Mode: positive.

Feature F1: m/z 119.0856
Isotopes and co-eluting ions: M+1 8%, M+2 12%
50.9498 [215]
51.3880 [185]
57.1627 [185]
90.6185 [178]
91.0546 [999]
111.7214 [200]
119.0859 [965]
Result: Ion formula C9H11+; adduct and structure open. This scan alone may not settle the call. RT = 75 s Energy setting: 35.
Peaks:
- 119.0859: C9H11+ (precursor)
- 91.0546: C7H7+ (C2H4 lost)

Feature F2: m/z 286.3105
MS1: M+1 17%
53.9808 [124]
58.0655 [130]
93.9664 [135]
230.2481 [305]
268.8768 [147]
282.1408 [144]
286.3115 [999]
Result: Ion formula probably C18H40NO+. RT = 87 s Energy setting: 35.

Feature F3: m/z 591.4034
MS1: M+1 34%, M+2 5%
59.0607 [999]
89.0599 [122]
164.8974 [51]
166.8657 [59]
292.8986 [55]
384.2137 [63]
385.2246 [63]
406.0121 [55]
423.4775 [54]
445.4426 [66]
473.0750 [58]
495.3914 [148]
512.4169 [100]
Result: Formula: undetermined. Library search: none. RT = 55 s Energy setting: 35.

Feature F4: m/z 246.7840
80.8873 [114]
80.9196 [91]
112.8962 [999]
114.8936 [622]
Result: Likely inorganic or metal-containing ion. RT = 48 s Energy setting: 35.

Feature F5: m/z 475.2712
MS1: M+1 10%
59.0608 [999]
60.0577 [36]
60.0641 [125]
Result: Tentative formulas, best first: C28H35N4O3+ (score 0.10, explains 74%). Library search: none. RT = 73 s Energy setting: 35.

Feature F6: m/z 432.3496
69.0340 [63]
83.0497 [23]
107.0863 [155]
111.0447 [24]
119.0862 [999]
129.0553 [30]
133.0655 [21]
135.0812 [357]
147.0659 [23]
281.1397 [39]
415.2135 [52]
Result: Tentative formulas, best first: C24H50NO3S+ (score 0.08, explains 83%). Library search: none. The spectrum may be mixed. RT = 71 s Energy setting: 35.

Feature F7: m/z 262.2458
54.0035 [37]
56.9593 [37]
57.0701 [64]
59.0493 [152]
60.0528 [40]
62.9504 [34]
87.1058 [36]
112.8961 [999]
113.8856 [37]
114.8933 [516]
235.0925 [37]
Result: Ion formula C15H33O3+; adduct and structure open. The selected precursor is its M+1 isotope peak. The spectrum may be mixed. RT = 48 s Energy setting: 35.

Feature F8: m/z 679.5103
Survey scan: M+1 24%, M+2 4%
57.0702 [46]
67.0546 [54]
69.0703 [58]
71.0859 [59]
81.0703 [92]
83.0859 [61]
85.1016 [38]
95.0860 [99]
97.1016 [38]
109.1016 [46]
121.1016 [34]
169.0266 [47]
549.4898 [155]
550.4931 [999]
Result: Ion formula C36H73NO8P+; adduct and structure open. The selected precursor is its M+1 isotope peak. RT = 55 s Energy setting: 35.

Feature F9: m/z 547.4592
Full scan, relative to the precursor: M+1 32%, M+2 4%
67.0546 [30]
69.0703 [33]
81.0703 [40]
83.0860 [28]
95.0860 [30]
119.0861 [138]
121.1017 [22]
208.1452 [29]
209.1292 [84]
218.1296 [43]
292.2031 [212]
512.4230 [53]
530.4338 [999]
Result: C32H59N4O3+; most likely C32H55N3O3 as [M+NH4]+. No structure assigned. RT = 62 s Energy setting: 35.
Peaks:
- 530.4338: C32H56N3O3+ (NH3 lost)
- 512.4230: C32H54N3O2+ (H2O + NH3 lost)
- 292.2031: C16H26N3O2+
- 218.1296: C12H16N3O+
- 209.1292: C11H17N2O2+
- 119.0861: C9H11+
Possible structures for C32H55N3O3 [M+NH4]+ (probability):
- 0.18 CCCCCCCCCCCCCCCC(=O)Nc1cc(NC(=O)C(C)(C)C)cc(NC(=O)C(C)(C)C)c1 (in silico)
- 0.82 something else

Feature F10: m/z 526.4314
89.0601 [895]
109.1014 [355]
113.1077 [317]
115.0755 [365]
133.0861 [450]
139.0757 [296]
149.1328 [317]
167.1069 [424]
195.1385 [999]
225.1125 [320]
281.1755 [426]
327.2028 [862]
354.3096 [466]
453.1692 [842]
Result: C27H60NO8+; most likely C27H56O8 as [M+NH4]+. No structure assigned. This scan alone may not settle the call. The spectrum may be mixed. RT = 72 s Energy setting: 35.
Peaks:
- 327.2028: C14H31O8+
- 281.1755: C16H25O4+
- 225.1125: C12H17O4+
- 195.1385: C12H19O2+
- 167.1069: C10H15O2+
- 149.1328: C11H17+
- 139.0757: C8H11O2+
- 115.0755: C6H11O2+
- 109.1014: C8H13+
Possible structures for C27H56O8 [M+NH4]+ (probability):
- 0.17 CCCCCCCCCCCCCOCCOCCOCCOCCOCCOCCOCCO
- 0.09 CCCCCCCCCCCC(C)OCCOCCOCCOCCOCCOCCOCCO (in silico)
- 0.74 something else

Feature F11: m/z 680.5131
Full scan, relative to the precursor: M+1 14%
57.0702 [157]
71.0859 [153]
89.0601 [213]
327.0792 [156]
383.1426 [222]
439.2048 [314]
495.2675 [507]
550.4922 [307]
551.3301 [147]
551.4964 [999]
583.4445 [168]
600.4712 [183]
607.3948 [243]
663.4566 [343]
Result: Ion formula probably C36H73NO8P+. The selected precursor is its M+2 isotope peak. RT = 57 s Energy setting: 35.

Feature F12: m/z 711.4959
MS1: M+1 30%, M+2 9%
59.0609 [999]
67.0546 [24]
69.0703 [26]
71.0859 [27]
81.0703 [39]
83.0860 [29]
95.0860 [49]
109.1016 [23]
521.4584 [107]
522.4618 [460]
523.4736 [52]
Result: Ion formula probably C42H67N2O7+. Another ion of the same compound would help confirm this. RT = 61 s Energy setting: 35.
Peaks:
- 521.4584: C33H61O4+
- 95.0860: C7H11+
- 59.0609: C2H7N2+

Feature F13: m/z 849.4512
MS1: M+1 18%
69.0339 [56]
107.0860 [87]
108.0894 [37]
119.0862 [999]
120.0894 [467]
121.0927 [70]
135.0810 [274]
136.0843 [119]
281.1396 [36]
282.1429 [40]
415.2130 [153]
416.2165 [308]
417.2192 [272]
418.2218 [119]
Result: Formula: undetermined. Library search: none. RT = 69 s Energy setting: 35.

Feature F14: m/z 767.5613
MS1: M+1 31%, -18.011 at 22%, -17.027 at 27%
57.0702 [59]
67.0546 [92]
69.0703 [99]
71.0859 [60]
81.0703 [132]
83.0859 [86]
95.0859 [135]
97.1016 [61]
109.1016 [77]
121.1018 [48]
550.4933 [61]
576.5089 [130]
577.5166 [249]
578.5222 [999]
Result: Ion formula probably C40H81NO10P+. RT = 61 s Energy setting: 35.

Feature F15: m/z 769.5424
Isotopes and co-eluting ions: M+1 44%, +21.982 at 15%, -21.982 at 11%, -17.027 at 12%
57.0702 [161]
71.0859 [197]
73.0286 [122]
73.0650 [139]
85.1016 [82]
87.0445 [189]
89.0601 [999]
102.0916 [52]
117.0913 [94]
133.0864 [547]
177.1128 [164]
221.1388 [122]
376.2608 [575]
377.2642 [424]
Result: Formula: undetermined. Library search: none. RT = 73 s Energy setting: 35.

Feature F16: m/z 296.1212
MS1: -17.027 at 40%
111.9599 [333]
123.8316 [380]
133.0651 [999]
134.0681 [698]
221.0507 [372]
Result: Ion formula probably C15H19O6+. The selected precursor is its M+1 isotope peak. RT = 71 s Energy setting: 35.

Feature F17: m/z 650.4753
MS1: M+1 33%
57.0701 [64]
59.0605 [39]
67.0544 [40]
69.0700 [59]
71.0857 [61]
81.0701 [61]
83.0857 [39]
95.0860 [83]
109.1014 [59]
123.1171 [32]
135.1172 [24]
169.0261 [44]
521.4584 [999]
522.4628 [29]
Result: C34H69NO8P+; most likely C34H65O8P as [M+NH4]+. No structure assigned. Likely class: Glycerophospholipids. RT = 57 s Energy setting: 35.
Peaks:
- 521.4584: C33H61O4+
- 169.0261: C4H10O5P+
- 109.1014: C8H13+
- 95.0860: C7H11+
- 81.0701: C6H9+
- 71.0857: C5H11+
- 69.0700: C5H9+
- 67.0544: C5H7+
- 57.0701: C4H9+
Possible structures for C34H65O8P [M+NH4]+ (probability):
- 0.30 CCCCCCC=CCCCCCCCC(=O)OC(COC(=O)CCCCCCCCCCCCC)COP(=O)(O)OC
- 0.04 CCCCCCCCCCCCC=CCC(=O)OCC(COP(=O)(O)OC)OC(=O)CCCCCCCCCCCCC
- 0.66 something else

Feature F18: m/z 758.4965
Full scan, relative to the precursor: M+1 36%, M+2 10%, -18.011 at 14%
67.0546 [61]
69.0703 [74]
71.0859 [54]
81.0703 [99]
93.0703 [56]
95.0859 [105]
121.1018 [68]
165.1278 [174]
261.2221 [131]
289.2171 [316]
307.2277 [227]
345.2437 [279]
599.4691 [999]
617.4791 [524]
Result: Ion formula probably C40H73NO10P+. Likely class: Glycerophospholipids. RT = 82 s Energy setting: 35.
Peaks:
- 617.4791: C38H65O6+
- 345.2437: C22H33O3+
- 307.2277: C19H31O3+
- 289.2171: C19H29O2+
- 261.2221: C18H29O+
- 165.1278: C11H17O+
- 121.1018: C9H13+
- 95.0859: C7H11+
- 93.0703: C7H9+
- 81.0703: C6H9+
- 71.0859: C5H11+
- 69.0703: C5H9+
- 67.0546: C5H7+

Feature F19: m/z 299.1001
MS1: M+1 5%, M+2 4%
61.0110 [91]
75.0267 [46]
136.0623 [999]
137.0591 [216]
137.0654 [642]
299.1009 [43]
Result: Tentatively 5'-methylthioadenosine, CSCC1OC(n2cnc3c(N)ncnc32)C(O)C1O or a related isomer (C11H15N5O3S, [M+H]+). The selected precursor is its M+1 isotope peak. RT = 89 s Energy setting: 35.

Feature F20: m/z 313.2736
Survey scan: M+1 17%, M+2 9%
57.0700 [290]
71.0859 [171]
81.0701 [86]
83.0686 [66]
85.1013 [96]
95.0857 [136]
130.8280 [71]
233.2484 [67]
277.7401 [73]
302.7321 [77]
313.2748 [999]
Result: Ion formula C19H37O3+; adduct and structure open. RT = 76 s Energy setting: 35.
Peaks:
- 313.2748: C19H37O3+ (precursor)
- 95.0857: C7H11+
- 85.1013: C6H13+
- 81.0701: C6H9+
- 71.0859: C5H11+
- 57.0700: C4H9+

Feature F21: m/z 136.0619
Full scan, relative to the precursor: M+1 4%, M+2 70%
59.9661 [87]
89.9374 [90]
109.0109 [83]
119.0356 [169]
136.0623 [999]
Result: Ion formula C5H6N5+; adduct and structure open. RT = 107 s Energy setting: 35.

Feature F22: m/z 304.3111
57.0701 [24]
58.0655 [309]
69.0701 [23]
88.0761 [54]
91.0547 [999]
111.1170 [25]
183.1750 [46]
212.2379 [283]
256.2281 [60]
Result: Formula: undetermined. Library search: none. The spectrum may be mixed. RT = 87 s Energy setting: 35.

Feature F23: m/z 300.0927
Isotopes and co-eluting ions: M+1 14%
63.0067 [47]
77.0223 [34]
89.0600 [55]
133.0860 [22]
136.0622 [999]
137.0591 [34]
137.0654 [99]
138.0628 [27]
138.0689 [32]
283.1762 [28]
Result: Formula: undetermined. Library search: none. RT = 94 s Energy setting: 35.

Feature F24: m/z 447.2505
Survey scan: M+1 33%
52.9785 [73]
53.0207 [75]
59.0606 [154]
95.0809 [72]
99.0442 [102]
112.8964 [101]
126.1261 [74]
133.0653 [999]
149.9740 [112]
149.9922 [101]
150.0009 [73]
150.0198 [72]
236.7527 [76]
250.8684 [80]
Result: Formula: undetermined. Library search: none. RT = 77 s Energy setting: 35.

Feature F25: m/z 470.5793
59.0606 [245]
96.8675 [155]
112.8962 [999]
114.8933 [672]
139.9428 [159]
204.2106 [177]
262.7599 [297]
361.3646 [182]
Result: Likely inorganic or metal-containing ion. RT = 50 s Energy setting: 35.

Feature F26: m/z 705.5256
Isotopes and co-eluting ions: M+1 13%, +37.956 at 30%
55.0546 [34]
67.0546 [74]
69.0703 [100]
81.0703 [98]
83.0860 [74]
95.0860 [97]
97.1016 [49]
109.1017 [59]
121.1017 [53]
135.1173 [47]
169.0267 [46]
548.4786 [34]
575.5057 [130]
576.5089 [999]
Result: Ion formula probably C38H75NO8P+. The selected precursor is its M+1 isotope peak. RT = 56 s Energy setting: 35.

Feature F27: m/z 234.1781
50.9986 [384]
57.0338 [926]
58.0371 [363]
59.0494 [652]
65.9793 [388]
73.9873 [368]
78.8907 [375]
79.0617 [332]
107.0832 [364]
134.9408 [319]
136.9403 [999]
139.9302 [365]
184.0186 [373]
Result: Ion formula C12H25O4+; adduct and structure open. The selected precursor is its M+1 isotope peak. The spectrum may be mixed. RT = 48 s Energy setting: 35.

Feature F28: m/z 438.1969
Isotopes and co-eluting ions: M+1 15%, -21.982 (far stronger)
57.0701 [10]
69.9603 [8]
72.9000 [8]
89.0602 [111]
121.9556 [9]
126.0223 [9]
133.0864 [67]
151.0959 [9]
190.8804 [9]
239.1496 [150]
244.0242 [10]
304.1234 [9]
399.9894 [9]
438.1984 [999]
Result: Formula: undetermined. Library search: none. RT = 69 s Energy setting: 35.

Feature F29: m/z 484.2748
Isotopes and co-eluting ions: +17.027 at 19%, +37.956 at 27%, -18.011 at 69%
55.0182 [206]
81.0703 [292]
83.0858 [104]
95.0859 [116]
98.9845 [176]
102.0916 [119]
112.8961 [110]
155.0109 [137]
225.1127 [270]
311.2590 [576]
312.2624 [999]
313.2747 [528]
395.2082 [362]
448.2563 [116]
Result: Ion formula probably C22H44O9P+. The selected precursor is its M+1 isotope peak. RT = 77 s Energy setting: 35.

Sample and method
Organism or sample type: Vibrio cholerae
Acquired on: Thermo Fusion Orbitrap
This injection: material: bacterial cells; strain: N16961 background; method: hilic pos
Study: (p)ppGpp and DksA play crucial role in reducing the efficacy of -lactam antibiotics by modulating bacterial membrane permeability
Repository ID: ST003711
